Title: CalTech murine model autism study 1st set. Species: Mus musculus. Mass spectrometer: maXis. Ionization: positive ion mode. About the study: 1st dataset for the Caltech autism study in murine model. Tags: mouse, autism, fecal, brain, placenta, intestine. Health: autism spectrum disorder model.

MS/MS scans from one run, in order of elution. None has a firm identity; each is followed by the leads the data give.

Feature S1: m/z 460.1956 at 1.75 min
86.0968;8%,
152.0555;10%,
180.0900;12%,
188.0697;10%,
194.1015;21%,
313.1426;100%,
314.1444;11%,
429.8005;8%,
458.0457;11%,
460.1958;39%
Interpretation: Fragment formulas: 188.0697 C11H10NO2+, 86.0968 C5H12N+. [M+H]+ of C20H25N7O6; best candidate, uncertain: 5-methyltetrahydrofolic acid, CN1c2c(nc(N)[nH]c2=O)NCC1CNc1ccc(C(=O)NC(CCC(=O)O)C(=O)O)cc1.
Possible structures for C20H25N7O6 [M+H]+ (probability): 0.58 5-methyltetrahydrofolic acid, CN1c2c(nc(N)[nH]c2=O)NCC1CNc1ccc(C(=O)NC(CCC(=O)O)C(=O)O)cc1 | 0.05 Nc1nc2c(c(=O)[nH]1)NC(CCNc1ccc(C(=O)NC(CCC(=O)O)C(=O)O)cc1)CN2 | 0.37 none of these

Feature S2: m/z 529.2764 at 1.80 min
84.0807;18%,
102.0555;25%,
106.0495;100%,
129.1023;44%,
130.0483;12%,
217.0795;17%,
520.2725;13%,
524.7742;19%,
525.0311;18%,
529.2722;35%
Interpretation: Fragments with one fitting formula: 129.1023 C6H13N2O+, 106.0495 C3H8NO3+, 102.0555 C4H8NO2+, 84.0807 C5H10N+. Commonly read as 84.0807 (lysine or pipecolate immonium), though other structures fit. No confident formula. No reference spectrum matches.

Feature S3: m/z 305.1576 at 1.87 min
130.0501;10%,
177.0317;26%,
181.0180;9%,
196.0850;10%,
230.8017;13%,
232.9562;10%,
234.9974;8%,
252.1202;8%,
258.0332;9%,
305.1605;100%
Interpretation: Fragments with one fitting formula: 130.0501 C5H8NO3+. No confident formula. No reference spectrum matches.

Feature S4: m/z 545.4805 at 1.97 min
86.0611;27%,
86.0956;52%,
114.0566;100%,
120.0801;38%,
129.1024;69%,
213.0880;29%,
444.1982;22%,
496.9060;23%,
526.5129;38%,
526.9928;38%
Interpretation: Fragments with one fitting formula: 129.1024 C6H13N2O+, 120.0801 C8H10N+, 86.0956 C5H12N+. Commonly read as 120.0801 (phenylalanine immonium), 86.0956 (leucine or isoleucine immonium), though other structures fit. No confident formula. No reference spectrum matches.

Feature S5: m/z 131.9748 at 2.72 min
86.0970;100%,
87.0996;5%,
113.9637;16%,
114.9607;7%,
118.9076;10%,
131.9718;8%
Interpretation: Mass differences fit H2O to 113.9637. No confident formula. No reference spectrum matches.

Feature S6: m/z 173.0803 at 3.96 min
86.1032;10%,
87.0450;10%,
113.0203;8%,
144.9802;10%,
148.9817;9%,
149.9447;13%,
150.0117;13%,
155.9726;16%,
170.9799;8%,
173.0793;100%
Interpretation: Ion formula probably C8H13O4+. The call may need more than this one scan.

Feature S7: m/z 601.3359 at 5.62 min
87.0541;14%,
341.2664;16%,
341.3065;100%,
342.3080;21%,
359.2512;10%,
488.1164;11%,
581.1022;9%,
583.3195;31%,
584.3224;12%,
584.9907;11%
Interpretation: Ion formula probably C27H54O12P+.

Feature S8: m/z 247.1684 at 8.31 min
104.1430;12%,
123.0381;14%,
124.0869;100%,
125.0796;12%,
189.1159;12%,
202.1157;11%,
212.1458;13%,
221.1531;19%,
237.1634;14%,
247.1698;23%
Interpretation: Ion formula probably C16H23O2+.

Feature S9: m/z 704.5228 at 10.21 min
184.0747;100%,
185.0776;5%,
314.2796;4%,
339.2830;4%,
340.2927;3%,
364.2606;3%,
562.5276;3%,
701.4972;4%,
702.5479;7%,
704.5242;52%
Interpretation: Likely formula C38H74NO8P ([M+H]+, ion C38H75NO8P+). Class: Glycerophospholipids. A better scan would help confirm this.

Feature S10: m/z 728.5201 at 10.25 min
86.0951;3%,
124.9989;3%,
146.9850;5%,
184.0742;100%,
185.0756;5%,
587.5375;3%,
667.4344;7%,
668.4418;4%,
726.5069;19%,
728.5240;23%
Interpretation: Likely formula C40H74NO8P ([M+H]+, ion C40H75NO8P+). Class: Glycerophospholipids.

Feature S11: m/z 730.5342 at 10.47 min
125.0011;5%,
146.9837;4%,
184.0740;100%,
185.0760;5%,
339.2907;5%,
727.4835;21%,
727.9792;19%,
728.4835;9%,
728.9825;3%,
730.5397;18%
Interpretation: Likely formula C40H76NO8P ([M+H]+, ion C40H77NO8P+). Class: Glycerophospholipids. A better scan would help confirm this.

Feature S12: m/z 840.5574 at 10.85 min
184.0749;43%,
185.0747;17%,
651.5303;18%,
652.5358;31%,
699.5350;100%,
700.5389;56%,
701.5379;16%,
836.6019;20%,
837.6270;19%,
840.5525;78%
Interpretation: Mass differences fit C2H8NO4P to 699.5350. Ion formula probably C49H79NO8P+. Class: Glycerophospholipids. A better scan would help confirm this.

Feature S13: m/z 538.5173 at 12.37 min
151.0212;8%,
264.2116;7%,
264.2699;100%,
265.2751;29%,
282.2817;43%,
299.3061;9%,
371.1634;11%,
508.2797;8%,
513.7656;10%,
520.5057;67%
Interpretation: Mass differences fit H2O to 520.5057. Ion formula C34H68NO3+; adduct and structure open.

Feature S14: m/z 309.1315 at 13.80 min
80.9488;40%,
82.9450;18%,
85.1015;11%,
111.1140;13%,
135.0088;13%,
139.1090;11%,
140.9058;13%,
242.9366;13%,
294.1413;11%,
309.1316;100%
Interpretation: Fragments with one fitting formula: 85.1015 C6H13+. No confident formula. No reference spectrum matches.

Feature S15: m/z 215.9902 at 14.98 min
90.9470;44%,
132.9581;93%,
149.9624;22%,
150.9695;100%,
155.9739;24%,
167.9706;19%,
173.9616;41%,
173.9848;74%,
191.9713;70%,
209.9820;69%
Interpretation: Reads as inorganic or metal-containing ion.
